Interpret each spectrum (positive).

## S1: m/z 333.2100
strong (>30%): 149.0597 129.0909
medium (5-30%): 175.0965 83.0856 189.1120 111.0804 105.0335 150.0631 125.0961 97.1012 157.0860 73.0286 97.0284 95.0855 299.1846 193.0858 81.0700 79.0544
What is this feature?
Fragments with one fitting formula: 157.0860 C8H13O3+, 129.0909 C7H13O2+, 125.0961 C8H13O+, 111.0804 C7H11O+, 97.1012 C7H13+, 97.0284 C5H5O2+, 95.0855 C7H11+, 83.0856 C6H11+, 81.0700 C6H9+, 79.0544 C6H7+, 73.0286 C3H5O2+. Candidate ion formulas, none certain: C17H33O4S+ (score 0.10, explains 88%). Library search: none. Retention time: 3.2 min.

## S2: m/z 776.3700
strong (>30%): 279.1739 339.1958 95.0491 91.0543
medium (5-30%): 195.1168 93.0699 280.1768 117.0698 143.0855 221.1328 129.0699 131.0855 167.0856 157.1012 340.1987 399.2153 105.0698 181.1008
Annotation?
C36H58NO17+; most likely C36H54O17 as [M+NH4]+. No structure assigned. (p = 0.85). Retention time: 3.6 min.
Assigned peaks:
91.0543: C7H7+
93.0699: C7H9+
95.0491: C6H7O+
105.0698: C8H9+
117.0698: C9H9+
129.0699: C10H9+
131.0855: C10H11+
143.0855: C11H11+
157.1012: C12H13+
167.0856: C13H11+
181.1008: C14H13+
195.1168: C15H15+
221.1328: C17H17+
279.1739: C20H23O+
339.1958: C22H27O3+
399.2153: C24H31O5+

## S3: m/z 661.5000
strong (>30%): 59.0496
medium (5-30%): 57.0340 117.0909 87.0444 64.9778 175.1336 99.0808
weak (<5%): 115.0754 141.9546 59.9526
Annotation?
Fragments with one fitting formula: 117.0909 C6H13O2+, 99.0808 C6H11O+, 87.0444 C4H7O2+, 59.0496 C3H7O+, 57.0340 C3H5O+. No confident formula. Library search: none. Retention time: 6.5 min.

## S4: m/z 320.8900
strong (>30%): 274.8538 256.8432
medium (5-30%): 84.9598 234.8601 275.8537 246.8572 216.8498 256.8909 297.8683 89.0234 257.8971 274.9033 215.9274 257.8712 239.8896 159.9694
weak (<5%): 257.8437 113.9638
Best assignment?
Reads as inorganic or metal-containing ion. (p = 0.80). Retention time: 7.8 min.

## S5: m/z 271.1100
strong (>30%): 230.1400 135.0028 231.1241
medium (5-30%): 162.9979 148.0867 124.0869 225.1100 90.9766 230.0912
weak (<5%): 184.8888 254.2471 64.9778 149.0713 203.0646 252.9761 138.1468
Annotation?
No confident formula. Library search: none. Retention time: 7.6 min.

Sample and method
Organism: Homo sapiens
Mass spectrometer: Q Exactive
This injection: time: day 3; method: C18 reverse phase, positive ESI, Q Exactive; extract: ethanol-water (9:1); material: oral cavity swab
